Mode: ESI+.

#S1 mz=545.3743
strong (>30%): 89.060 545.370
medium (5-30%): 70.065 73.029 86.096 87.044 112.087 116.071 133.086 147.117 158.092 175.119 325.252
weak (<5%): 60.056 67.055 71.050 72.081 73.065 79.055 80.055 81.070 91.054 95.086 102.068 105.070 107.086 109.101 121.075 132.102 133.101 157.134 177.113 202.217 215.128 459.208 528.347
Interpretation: Fragments with one fitting formula: 158.092 C6H12N3O2+, 157.134 C8H17N2O+, 147.117 C11H15+, 132.102 C6H14NO2+, 121.075 C7H9N2+, 116.071 C5H10NO2+, 109.101 C8H13+, 107.086 C8H11+, 105.070 C8H9+, 95.086 C7H11+, 91.054 C7H7+, 89.060 C4H9O2+, 87.044 C4H7O2+, 86.096 C5H12N+, 81.070 C6H9+, 79.055 C6H7+, 73.065 C4H9O+, 73.029 C3H5O2+, 72.081 C4H10N+, 71.050 C4H7O+, 70.065 C4H8N+, 67.055 C5H7+. Possible markers: 89.060 (polyethylene glycol unit), 86.096 (leucine or isoleucine immonium), 70.065 (proline immonium). RT = 268 s

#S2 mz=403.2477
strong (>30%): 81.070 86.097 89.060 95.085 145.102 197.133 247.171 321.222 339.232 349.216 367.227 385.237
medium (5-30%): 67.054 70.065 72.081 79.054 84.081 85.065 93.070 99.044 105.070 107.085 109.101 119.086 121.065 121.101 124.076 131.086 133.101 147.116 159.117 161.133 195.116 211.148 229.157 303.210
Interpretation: Neutral losses: H2O to 385.237, 2 H2O to 367.227, 3 H2O to 349.216, CH2O2 + H2O to 339.232. Fragments with one fitting formula: 161.133 C12H17+, 159.117 C12H15+, 147.116 C11H15+, 145.102 C11H13+, 131.086 C10H11+, 121.101 C9H13+, 121.065 C8H9O+, 119.086 C9H11+, 109.101 C8H13+, 107.085 C8H11+, 105.070 C8H9+, 95.085 C7H11+, 93.070 C7H9+, 89.060 C4H9O2+, 86.097 C5H12N+, 84.081 C5H10N+, 81.070 C6H9+, 79.054 C6H7+, 72.081 C4H10N+, 70.065 C4H8N+, 67.054 C5H7+. Possible markers: 89.060 (polyethylene glycol unit), 86.097 (leucine or isoleucine immonium), 84.081 (lysine or pipecolate immonium). RT = 270 s

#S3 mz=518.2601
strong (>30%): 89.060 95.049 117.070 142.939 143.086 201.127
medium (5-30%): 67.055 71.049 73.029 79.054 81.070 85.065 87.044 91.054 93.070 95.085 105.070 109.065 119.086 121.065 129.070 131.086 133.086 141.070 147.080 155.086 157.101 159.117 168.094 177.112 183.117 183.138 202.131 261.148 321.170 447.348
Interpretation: C24H40NO11+; most likely C24H36O11 as [M+NH4]+. No structure assigned. Confidence 0.98. RT = 283 s.
Fragment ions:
- m/z 67.055 C5H7+
- m/z 71.049 C4H7O+
- m/z 73.029 C3H5O2+
- m/z 79.054 C6H7+
- m/z 81.070 C6H9+
- m/z 85.065 C5H9O+
- m/z 87.044 C4H7O2+
- m/z 89.060 C4H9O2+
- m/z 91.054 C7H7+
- m/z 93.070 C7H9+
- m/z 95.049 C6H7O+
- m/z 95.085 C7H11+
- m/z 105.070 C8H9+
- m/z 109.065 C7H9O+
- m/z 117.070 C9H9+
- m/z 119.086 C9H11+
- m/z 121.065 C8H9O+
- m/z 129.070 C10H9+
- m/z 131.086 C10H11+
- m/z 141.070 C11H9+
- m/z 143.086 C11H11+
- m/z 147.080 C10H11O+
- m/z 155.086 C12H11+
- m/z 157.101 C12H13+
- m/z 159.117 C12H15+
- m/z 177.112 C8H17O4+
- m/z 183.117 C14H15+
- m/z 183.138 C11H19O2+
- m/z 201.127 C14H17O+
- m/z 261.148 C16H21O3+
- m/z 321.170 C18H25O5+

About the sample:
Organism: Homo sapiens
MS platform: Q Exactive
Study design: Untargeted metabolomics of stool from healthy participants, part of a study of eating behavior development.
Clinical group: healthy
Material: stool
Method: C18 RP-UHPLC, Q Exactive, positive mode
Extract: ethanol-water (9:1)
Data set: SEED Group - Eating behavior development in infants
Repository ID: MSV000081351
